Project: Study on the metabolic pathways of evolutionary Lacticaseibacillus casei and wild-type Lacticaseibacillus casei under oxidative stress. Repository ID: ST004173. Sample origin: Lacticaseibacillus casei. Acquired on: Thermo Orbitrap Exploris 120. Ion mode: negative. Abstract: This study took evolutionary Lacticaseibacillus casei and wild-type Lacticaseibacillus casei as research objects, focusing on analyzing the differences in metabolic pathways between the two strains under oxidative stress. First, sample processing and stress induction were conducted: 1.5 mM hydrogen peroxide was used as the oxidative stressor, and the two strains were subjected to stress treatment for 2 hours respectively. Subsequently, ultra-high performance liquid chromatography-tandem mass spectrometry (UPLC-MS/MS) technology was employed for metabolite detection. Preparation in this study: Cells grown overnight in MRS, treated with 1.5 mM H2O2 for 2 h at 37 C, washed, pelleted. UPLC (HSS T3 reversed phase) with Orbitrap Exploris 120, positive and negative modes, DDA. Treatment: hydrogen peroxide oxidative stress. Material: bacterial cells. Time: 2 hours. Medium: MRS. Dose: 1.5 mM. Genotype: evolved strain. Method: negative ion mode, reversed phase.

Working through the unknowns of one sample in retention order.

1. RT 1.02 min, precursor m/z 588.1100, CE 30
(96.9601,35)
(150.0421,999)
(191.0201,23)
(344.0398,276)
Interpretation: Ion C19H23N7O13P-, likely [M-H]- of C19H24N7O13P; structure open. Class: Purine nucleotides. (p = 0.87).
Structure candidates for C19H24N7O13P [M-H]-, most likely first: 0.13 N=c1nc(O)c2ncn(C3OC(COP(=O)(O)OC4C(O)C(CO)OC4n4ccc(O)nc4=O)C(O)C3O)c2[nH]1 | 0.07 Nc1nc2c(ncn2C2OC(COP(=O)(O)OC3C(CO)OC(n4ccc(=O)[nH]c4=O)C3O)C(O)C2O)c(=O)[nH]1 | 0.07 Nc1nc2c(ncn2C2OC(CO)C(OP(=O)(O)OCC3OC(n4ccc(=O)[nH]c4=O)C(O)C3O)C2O)c(=O)[nH]1 | 0.73 none of these
Peak assignments: m/z 150.0421 C5H4N5O-

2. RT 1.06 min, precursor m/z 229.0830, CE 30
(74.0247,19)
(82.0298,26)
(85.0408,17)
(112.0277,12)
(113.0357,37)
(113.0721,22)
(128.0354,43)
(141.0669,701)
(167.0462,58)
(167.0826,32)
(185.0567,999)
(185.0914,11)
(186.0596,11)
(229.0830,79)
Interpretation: [M-H]- of C9H14N2O5; probably CC(O)C(NC(=O)C1CCC(=O)N1)C(=O)O or a near isomer. (p = 0.72).
Structure candidates for C9H14N2O5 [M-H]-, most likely first: 0.72 CC(O)C(NC(=O)C1CCC(=O)N1)C(=O)O | 0.28 none of these
Peak assignments: m/z 128.0354 C5H6NO3- | m/z 141.0669 C6H9N2O2- loss of C3H4O3 | m/z 167.0462 C7H7N2O3- loss of C2H6O2 | m/z 185.0567 C7H9N2O4- loss of C2H4O | m/z 229.0830 C9H13N2O5- (precursor)

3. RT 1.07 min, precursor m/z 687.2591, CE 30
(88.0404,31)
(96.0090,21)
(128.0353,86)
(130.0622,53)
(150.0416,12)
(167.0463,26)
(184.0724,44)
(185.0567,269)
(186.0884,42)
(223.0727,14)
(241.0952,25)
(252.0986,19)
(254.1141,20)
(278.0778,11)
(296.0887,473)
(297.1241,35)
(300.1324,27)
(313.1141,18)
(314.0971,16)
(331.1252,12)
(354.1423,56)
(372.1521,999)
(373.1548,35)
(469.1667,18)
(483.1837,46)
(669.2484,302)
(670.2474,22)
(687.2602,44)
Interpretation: Ion C26H39N8O14-, likely [M-H]- of C26H40N8O14; structure open. (p = 0.82).
Peak assignments: m/z 128.0353 C5H6NO3- | m/z 130.0622 C4H8N3O2- | m/z 184.0724 C7H10N3O3- | m/z 185.0567 C7H9N2O4- | m/z 186.0884 C7H12N3O3- | m/z 296.0887 C12H14N3O6- | m/z 354.1423 C14H20N5O6- | m/z 669.2484 C26H37N8O13- loss of H2O | m/z 687.2602 C26H39N8O14- (precursor)

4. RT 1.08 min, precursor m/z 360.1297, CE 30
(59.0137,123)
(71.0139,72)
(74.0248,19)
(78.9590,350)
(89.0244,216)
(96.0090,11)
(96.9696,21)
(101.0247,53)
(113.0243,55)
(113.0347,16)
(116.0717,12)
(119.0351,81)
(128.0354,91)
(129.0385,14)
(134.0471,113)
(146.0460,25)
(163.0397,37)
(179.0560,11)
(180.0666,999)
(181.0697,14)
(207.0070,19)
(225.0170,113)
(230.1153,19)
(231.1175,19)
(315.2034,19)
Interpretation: Best ion formula, uncertain: C15H22NO9-. Another ion of the same compound would help confirm this. (p = 0.81).
Peak assignments: m/z 59.0137 C2H3O2- | m/z 71.0139 C3H3O2- | m/z 89.0244 C3H5O3- | m/z 101.0247 C4H5O3- | m/z 113.0243 C5H5O3- | m/z 119.0351 C4H7O4- | m/z 128.0354 C5H6NO3- | m/z 180.0666 C9H10NO3-

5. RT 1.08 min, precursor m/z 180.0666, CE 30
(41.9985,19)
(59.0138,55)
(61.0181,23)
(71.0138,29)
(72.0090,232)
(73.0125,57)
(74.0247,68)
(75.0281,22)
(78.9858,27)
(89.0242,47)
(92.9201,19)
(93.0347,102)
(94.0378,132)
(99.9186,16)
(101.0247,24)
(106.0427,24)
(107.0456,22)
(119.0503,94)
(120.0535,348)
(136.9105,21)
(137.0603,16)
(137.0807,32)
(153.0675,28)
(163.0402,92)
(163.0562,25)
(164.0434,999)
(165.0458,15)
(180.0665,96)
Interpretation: Ion formula C9H10NO3-; adduct and structure open. Some main peaks are unassigned, so the spectrum may be mixed.

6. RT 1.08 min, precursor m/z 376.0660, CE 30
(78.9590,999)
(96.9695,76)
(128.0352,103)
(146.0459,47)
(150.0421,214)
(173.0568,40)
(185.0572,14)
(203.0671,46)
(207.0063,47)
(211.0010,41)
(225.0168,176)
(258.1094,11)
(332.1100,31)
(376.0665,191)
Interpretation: [M-H]- of C11H16N5O8P; a weak lead is COC1C(COP(=O)(O)O)OC(n2cnc3c(=O)[nH]c(N)nc32)C1O or something close to it. (p = 0.51).
Peak assignments: m/z 78.9590 O3P- | m/z 96.9695 H2O4P- | m/z 128.0352 C5H6NO3- | m/z 146.0459 C5H8NO4- | m/z 150.0421 C5H4N5O- | m/z 203.0671 C7H11N2O5- | m/z 207.0063 C6H8O6P- | m/z 211.0010 C5H8O7P- | m/z 225.0168 C6H10O7P- | m/z 376.0665 C11H15N5O8P- (precursor)

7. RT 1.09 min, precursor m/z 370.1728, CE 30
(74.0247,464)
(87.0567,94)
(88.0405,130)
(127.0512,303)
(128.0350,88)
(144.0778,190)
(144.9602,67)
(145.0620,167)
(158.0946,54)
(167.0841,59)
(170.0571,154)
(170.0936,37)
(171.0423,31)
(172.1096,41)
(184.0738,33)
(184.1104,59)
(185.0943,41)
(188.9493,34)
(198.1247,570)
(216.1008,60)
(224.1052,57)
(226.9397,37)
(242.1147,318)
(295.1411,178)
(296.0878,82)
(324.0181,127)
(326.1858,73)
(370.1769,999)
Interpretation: Neutral losses: C2H5NO2 to 295.1411. Small ions: 172.1096 C7H14N3O2-, 170.0936 C7H12N3O2-, 170.0571 C6H8N3O3-, 145.0620 C5H9N2O3-, 144.0778 C5H10N3O2-, 128.0350 C5H6NO3-, 127.0512 C5H7N2O2-, 88.0405 C3H6NO2-, 87.0567 C3H7N2O-, 74.0247 C2H4NO2-. Commonly read as 74.0247 (glycinate), though other structures fit.

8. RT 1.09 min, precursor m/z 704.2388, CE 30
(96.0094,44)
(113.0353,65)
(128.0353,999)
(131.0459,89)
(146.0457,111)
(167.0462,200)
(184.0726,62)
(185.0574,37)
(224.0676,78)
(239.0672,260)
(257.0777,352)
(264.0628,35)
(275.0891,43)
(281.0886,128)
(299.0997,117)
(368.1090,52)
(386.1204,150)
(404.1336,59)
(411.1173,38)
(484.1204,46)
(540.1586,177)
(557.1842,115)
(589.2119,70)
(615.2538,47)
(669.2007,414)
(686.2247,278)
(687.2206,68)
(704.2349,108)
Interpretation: Neutral losses: H2O + NH3 to 669.2007. Small ions: 146.0457 C5H8NO4-, 128.0353 C5H6NO3-, 113.0353 C4H5N2O2-.
